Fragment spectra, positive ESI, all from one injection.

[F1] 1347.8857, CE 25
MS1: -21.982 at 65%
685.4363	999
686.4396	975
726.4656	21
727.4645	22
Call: Best ion formula, uncertain: C84H126NaO8P2+. This ion alone may not settle the call. Some main peaks are unassigned, so the spectrum may be mixed. Retention 9.9 min.

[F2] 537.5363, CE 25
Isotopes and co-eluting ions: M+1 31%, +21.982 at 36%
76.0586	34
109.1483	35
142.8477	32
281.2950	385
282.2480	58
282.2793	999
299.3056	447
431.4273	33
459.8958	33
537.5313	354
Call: Best ion formula, uncertain: C34H69N2O2+. This spectrum alone may not be enough to confirm it. Retention 10.0 min.

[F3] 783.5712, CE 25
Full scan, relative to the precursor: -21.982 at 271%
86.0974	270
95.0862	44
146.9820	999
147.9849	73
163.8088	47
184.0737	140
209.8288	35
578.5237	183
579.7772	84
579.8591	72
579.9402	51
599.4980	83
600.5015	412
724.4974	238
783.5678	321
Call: Likely the lipid PC 34:1 (C42H82NO8P, [M+Na]+). What was isolated is the M+1 isotope of that ion. Estimated probability 0.74. Retention 10.5 min.

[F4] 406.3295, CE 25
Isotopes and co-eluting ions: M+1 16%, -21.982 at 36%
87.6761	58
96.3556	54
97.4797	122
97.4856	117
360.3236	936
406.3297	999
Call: Best ion formula, uncertain: C23H45NNaO3+. A better scan would help confirm this. Retention 10.5 min.

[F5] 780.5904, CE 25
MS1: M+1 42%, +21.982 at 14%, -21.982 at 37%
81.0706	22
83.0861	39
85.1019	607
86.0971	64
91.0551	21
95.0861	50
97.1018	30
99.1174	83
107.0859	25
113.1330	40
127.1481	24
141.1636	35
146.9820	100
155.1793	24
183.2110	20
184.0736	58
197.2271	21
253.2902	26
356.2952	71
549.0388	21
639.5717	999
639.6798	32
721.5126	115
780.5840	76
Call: Composition C45H83NO7P+; not identified further. Retention 10.7 min.

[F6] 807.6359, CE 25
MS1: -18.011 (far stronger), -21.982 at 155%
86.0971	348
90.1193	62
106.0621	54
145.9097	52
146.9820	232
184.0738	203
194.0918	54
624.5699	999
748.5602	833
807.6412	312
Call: Composition C45H89N2NaO6P+; not identified further. Retention 10.7 min.

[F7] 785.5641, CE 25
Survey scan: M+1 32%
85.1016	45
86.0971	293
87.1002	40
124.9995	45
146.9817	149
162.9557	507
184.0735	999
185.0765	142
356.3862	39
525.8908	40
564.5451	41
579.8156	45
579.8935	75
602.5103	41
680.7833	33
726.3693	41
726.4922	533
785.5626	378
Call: Losses from the precursor: C3H9N to 726.4922. Low-mass fragments fit 86.0971 C5H12N+. Retention 10.3 min.

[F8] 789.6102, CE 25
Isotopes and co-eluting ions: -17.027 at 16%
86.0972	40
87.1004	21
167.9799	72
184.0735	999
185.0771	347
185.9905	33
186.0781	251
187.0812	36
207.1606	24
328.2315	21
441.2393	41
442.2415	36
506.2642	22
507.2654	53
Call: A weak lead: PC 33:0, C41H82NO8P, [M+CH3CN+H]+. This ion alone may not settle the call. Estimated probability 0.54. Retention 9.9 min.
Peak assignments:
  m/z 86.0972 C5H12N+
  m/z 184.0735 C5H15NO4P+
  m/z 441.2393 C18H38N2O8P+

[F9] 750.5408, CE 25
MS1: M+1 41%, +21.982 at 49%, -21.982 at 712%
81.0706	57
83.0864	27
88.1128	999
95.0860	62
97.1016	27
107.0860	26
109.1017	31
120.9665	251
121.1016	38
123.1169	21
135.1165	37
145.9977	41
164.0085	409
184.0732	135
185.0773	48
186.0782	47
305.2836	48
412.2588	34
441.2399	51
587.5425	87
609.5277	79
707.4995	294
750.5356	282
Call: Best ion formula, uncertain: C41H78NNaO7P+. Estimated probability 0.81. Retention 10.5 min.
Peak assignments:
  m/z 81.0706 C6H9+
  m/z 88.1128 C5H14N+
  m/z 95.0860 C7H11+
  m/z 145.9977 C2H6NNaO3P+
  m/z 164.0085 C2H8NNaO4P+
  m/z 184.0732 C9H12O4+•
  m/z 305.2836 C19H38NaO+
  m/z 441.2399 C21H39NaO6P+

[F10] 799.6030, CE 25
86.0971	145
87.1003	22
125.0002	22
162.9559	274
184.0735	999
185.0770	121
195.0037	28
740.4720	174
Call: Best ion formula, uncertain: C45H85NO8P+. The spectrum may be mixed. Retention 9.4 min.

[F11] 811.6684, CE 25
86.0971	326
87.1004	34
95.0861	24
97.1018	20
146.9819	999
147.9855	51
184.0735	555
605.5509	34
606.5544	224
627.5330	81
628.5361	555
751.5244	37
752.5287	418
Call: Composition C47H92N2O6P+; not identified further. The spectrum may be mixed. Retention 10.6 min.

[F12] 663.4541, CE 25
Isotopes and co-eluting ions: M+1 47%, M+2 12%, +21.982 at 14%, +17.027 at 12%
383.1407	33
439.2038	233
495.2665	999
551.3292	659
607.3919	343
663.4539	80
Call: Composition C42H64O4P+; not identified further. Retention 9.8 min.

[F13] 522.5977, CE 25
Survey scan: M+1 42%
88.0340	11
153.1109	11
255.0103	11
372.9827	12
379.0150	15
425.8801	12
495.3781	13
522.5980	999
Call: Best ion formula, uncertain: C36H76N+. Retention 10.5 min.

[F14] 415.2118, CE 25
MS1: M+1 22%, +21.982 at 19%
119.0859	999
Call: Best ion formula, uncertain: C24H31O6+. Estimated probability 0.81. Retention 10.5 min.
Peak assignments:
  m/z 119.0859 C9H11+
Structure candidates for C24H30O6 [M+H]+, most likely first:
  0.28 Dimethyldibenzylidene sorbitol, Cc1ccc(C2OC3COC(c4ccc(C)c(C)c4)OC3C(C(O)CO)O2)cc1C
  0.07 CCc1ccc(C2OC3COC(c4ccc(CC)cc4)OC3C(C(O)CO)O2)cc1
  0.65 something else

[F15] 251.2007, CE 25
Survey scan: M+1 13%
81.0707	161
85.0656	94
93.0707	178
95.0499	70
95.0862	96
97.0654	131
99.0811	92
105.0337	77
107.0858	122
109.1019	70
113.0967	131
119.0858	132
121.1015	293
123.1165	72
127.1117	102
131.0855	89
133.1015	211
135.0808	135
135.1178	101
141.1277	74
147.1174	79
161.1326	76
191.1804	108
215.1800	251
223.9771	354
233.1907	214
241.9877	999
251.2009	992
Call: Composition C16H27O2+; not identified further. Estimated probability 0.91. Retention 10.8 min.
Peak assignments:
  m/z 81.0707 C6H9+
  m/z 85.0656 C5H9O+
  m/z 93.0707 C7H9+
  m/z 95.0499 C6H7O+
  m/z 95.0862 C7H11+
  m/z 97.0654 C6H9O+
  m/z 99.0811 C6H11O+
  m/z 105.0337 C7H5O+
  m/z 107.0858 C8H11+
  m/z 109.1019 C8H13+
  m/z 113.0967 C7H13O+
  m/z 119.0858 C9H11+
  m/z 121.1015 C9H13+
  m/z 123.1165 C9H15+
  m/z 127.1117 C8H15O+
  m/z 131.0855 C10H11+
  m/z 133.1015 C10H13+
  m/z 135.0808 C9H11O+
  m/z 135.1178 C10H15+
  m/z 141.1277 C9H17O+
  m/z 147.1174 C11H15+
  m/z 161.1326 C12H17+
  m/z 191.1804 C14H23+
  m/z 215.1800 C16H23+
  m/z 233.1907 C16H25O+
  m/z 251.2009 precursor

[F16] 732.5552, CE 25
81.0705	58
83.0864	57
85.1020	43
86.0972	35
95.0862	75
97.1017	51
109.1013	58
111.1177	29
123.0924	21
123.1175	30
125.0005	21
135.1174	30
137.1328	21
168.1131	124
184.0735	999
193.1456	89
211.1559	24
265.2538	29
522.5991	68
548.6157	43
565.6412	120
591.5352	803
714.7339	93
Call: Composition C40H79NO8P+; not identified further. The spectrum may be mixed. Retention 10.3 min.

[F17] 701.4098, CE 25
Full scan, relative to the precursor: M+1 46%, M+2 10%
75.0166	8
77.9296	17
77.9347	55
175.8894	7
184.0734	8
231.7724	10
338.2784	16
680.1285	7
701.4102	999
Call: Composition C42H63KO4P+; not identified further. This ion alone may not settle the call. Retention 9.8 min.

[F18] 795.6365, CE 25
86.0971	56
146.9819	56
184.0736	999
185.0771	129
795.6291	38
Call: Best ion formula, uncertain: C44H89N2NaO6P+. This spectrum alone may not be enough to confirm it. Estimated probability 0.65. The spectrum may be mixed. Retention 9.6 min.
Peak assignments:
  m/z 86.0971 C5H12N+
  m/z 146.9819 C2H5NaO4P+

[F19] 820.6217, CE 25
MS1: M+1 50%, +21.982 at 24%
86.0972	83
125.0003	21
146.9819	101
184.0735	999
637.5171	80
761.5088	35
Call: C48H87NO7P+; most likely C48H86NO7P as [M+H]+. No structure assigned. Estimated probability 0.89. Retention 9.3 min.
Peak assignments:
  m/z 86.0972 C5H12N+
  m/z 184.0735 C5H15NO4P+

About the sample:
Sample origin: Homo sapiens
Acquired on: Thermo Q Exactive Orbitrap
Run details: blank or medium control
This injection: extract: methanol-chloroform lipid extraction; material: renal cancer cells; medium: DMEM with 10% fetal bovine serum; genotype: control shRNA (shNC); strain: RCC4; method: positive ion mode
Study: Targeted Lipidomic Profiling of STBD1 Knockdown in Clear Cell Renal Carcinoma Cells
